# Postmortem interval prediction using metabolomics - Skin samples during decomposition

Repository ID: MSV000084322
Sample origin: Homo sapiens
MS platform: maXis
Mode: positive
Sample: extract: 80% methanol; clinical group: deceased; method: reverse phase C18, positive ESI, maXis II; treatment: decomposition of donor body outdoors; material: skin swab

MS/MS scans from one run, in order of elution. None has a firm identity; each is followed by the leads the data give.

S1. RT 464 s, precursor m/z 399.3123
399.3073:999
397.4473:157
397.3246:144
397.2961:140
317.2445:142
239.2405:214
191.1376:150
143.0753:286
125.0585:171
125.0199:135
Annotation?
Ion formula probably C23H43O5+. A better scan would help confirm this. Some main peaks are unassigned, so the spectrum may be mixed.

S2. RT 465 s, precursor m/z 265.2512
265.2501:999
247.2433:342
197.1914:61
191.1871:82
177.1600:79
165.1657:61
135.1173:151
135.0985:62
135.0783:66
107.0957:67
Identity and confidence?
Ion C18H33O+, likely [M+H]+ of C18H32O; structure open.

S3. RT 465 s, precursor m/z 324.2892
284.2825:226
283.2630:842 "C18H35O2+"
283.2239:137
266.2589:133
265.2534:999 "C18H33O+"
247.2399:270 "C18H31+"
199.1589:218
167.1431:155 "C11H19O+"
129.0915:125 "C7H13O2+"
115.0790:159
What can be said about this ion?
Ion formula probably C20H38NO2+.

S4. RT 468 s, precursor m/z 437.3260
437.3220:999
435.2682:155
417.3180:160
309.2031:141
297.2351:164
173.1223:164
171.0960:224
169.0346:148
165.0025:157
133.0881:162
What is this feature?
Precursor loses HF to 417.3180.

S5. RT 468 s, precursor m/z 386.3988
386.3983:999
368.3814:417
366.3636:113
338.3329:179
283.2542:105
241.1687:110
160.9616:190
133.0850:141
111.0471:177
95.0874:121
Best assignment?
Ion formula probably C24H52NO2+. A better scan would help confirm this. Some main peaks are unassigned, so the spectrum may be mixed.

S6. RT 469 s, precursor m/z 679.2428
581.2332:116
411.1549:115
366.1371:374
365.1296:999
349.0607:104
337.1048:647
255.0724:113
240.0616:96
212.1266:98
163.1012:115 "C5H15N4S+"
Which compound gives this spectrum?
Ion formula probably C35H35N8O5S+.
Candidates for C35H34N8O5S [M+H]+, with the chance of each: [C-]#[N+]C(=Cc1cc2c(s1)-c1ccc(N(C)CCOC(=O)NCc3ccc(COc4nc(N)nc5nc[nH]c45)cc3)cc1C2(C)C)C(=O)OC (20%); COC(=O)C(C#N)=Cc1cc2c(s1)-c1ccc(N(C)CCOC(=O)NCc3ccc(COc4nc(N)nc5nc[nH]c45)cc3)cc1C2(C)C (11%); other (69%)

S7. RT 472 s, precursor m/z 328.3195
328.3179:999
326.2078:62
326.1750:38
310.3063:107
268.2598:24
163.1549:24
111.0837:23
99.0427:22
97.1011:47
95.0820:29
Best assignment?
Ion formula probably C20H42NO2+.

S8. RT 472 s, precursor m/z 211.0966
150.0618:153
149.0600:999 "C9H9O2+ (*CCOC(=O)c1ccccc1)"
105.0306:699
Identity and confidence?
[M+H]+ of C11H14O4, probably 2-(2-Hydroxyethoxy)ethyl benzoate, O=C(OCCOCCO)c1ccccc1. Likely class: Benzene and substituted derivatives. A better scan would help confirm this.
Candidates for C11H14O4 [M+H]+, with the chance of each: 2-(2-Hydroxyethoxy)ethyl benzoate, O=C(OCCOCCO)c1ccccc1 (76%); other (24%)

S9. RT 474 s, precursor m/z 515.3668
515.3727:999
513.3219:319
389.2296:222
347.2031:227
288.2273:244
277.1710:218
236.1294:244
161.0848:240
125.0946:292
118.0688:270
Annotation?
Ion formula probably C32H51O5+. A better scan would help confirm this. Some main peaks are unassigned, so the spectrum may be mixed.

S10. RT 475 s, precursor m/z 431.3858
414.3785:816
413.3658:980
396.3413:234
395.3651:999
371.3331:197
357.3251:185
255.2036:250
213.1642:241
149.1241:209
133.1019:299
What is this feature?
Ion formula probably C29H51O2+. Some main peaks are unassigned, so the spectrum may be mixed.

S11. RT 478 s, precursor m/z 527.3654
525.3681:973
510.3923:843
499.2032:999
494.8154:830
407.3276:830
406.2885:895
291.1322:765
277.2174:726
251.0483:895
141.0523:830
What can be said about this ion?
Ion formula probably C33H51O5+. A better scan would help confirm this. Some main peaks are unassigned, so the spectrum may be mixed.

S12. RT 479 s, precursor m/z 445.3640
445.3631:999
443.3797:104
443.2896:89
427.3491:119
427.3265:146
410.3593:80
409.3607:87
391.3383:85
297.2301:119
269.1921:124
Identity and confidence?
Ion formula probably C29H49O3+. A better scan would help confirm this.

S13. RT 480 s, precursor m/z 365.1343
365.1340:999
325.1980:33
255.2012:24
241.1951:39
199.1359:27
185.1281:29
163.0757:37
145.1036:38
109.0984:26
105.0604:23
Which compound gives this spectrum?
The ion is C20H22NaO5+. Another ion of the same compound would help confirm this.

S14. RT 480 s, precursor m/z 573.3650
556.4509:81
499.2885:210 "C26H43O9+"
443.2204:141
369.1563:182
313.0923:227 "C14H17O8+"
258.0256:94
257.0281:999 "C10H9O8+"
239.0133:131
183.0285:110 "C8H7O5+"
165.0182:122 "C8H5O4+"
Identity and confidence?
Ion formula probably C30H53O10+. A better scan would help confirm this.

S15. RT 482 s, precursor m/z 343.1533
227.1929:66
169.2089:70
164.0794:159
163.0753:999 "C10H11O2+ (*CC(C)OC(=O)c1ccccc1)"
117.0186:111 "C4H5O4+"
112.1224:66
111.1173:86 "C8H15+"
105.0328:66 "C7H5O+ benzoyl"
97.1034:131
85.1049:60
What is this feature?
[M+H]+ of C20H22O5, probably Di(propylene glycol) dibenzoate, CC(COCC(C)OC(=O)c1ccccc1)OC(=O)c1ccccc1.
Candidates for C20H22O5 [M+H]+, with the chance of each: Di(propylene glycol) dibenzoate, CC(COCC(C)OC(=O)c1ccccc1)OC(=O)c1ccccc1 (83%); 2-(2-benzoyloxypropoxy)propyl benzoate, CC(COC(=O)c1ccccc1)OCC(C)OC(=O)c1ccccc1 (5%); other (12%)

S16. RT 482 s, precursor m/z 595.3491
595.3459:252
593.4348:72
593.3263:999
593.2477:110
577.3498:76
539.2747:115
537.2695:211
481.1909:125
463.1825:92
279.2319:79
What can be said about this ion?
Ion formula probably C30H52NaO10+. Another ion of the same compound would help confirm this.

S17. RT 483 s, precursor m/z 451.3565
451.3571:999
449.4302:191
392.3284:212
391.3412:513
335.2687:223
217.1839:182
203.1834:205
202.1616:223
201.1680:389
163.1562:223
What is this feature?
The ion is C31H47O2+. A better scan would help confirm this. Some main peaks are unassigned, so the spectrum may be mixed.

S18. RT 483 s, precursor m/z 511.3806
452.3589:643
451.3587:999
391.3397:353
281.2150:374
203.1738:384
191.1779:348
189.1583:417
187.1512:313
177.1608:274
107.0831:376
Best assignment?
The ion is C33H51O4+. A better scan would help confirm this. Some main peaks are unassigned, so the spectrum may be mixed.

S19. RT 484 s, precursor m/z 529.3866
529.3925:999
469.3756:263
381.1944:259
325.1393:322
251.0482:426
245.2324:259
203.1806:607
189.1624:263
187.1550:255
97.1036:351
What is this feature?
Ion formula probably C33H53O5+. A better scan would help confirm this.

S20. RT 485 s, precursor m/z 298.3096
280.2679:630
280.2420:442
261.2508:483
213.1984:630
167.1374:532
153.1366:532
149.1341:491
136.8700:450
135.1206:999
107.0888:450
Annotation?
Ion formula probably C19H40NO+. A better scan would help confirm this.

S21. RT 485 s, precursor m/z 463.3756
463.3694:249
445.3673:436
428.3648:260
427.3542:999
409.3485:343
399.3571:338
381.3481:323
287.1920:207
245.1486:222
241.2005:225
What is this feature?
Ion formula probably C29H51O4+. Some main peaks are unassigned, so the spectrum may be mixed.

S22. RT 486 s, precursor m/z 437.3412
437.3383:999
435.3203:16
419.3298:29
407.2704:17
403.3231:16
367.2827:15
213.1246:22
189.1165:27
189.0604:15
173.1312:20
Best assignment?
Ion formula probably C30H45O2+.

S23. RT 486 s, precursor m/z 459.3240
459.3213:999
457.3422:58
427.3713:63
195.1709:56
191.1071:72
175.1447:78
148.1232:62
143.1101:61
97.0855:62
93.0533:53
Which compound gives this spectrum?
Low-mass fragments fit 93.0533 C3H9O3+.

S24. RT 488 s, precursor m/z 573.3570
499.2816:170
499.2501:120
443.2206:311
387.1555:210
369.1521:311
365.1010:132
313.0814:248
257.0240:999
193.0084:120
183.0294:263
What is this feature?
Ion formula probably C30H53O10+. A better scan would help confirm this. Some main peaks are unassigned, so the spectrum may be mixed.

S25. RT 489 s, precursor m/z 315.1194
313.3661:108
279.1912:81
252.7369:62
240.2401:81
233.1550:123
209.1104:68
149.1584:77
149.1294:40
149.0588:999 "C9H9O2+ (*CCOC(=O)c1ccccc1)"
Identity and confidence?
[M+H]+ of C18H18O5, probably Diethylene glycol dibenzoate, O=C(OCCOCCOC(=O)c1ccccc1)c1ccccc1. A better scan would help confirm this.
Candidates for C18H18O5 [M+H]+, with the chance of each: Diethylene glycol dibenzoate, O=C(OCCOCCOC(=O)c1ccccc1)c1ccccc1 (79%); other (21%)

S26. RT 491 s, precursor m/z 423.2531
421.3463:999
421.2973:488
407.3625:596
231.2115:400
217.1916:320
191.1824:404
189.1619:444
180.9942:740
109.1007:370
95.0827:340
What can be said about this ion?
Unassigned.

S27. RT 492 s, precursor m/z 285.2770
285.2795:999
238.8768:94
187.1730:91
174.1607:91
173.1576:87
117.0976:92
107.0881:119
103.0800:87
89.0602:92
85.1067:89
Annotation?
Ion formula probably C18H37O2+. A better scan would help confirm this.

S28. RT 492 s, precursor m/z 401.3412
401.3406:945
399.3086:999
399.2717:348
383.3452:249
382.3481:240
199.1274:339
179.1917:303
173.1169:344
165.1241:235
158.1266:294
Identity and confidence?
Ion formula probably C27H45O2+. A better scan would help confirm this. Some main peaks are unassigned, so the spectrum may be mixed.

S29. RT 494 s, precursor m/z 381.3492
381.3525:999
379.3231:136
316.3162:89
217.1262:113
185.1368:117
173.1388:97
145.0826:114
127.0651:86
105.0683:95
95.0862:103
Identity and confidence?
Ion formula probably C28H45+. A better scan would help confirm this.

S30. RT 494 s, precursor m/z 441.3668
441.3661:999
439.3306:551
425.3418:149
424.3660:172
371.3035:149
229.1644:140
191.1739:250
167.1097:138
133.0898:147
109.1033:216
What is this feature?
Unknown.

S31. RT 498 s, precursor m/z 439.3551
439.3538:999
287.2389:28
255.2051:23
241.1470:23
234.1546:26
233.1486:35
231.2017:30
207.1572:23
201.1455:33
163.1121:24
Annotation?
Ion formula probably C30H47O2+. A better scan would help confirm this.

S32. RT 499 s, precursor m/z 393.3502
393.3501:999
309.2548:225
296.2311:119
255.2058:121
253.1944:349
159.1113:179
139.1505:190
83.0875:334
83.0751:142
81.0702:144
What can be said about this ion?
No confident match or formula.

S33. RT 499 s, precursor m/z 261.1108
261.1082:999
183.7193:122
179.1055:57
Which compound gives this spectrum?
Ion formula probably C13H18NaO4+. Another ion of the same compound would help confirm this.

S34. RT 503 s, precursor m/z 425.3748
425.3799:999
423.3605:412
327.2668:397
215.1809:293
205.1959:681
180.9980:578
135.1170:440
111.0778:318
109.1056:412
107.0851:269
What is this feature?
Ion formula probably C30H49O+. A better scan would help confirm this. Some main peaks are unassigned, so the spectrum may be mixed.
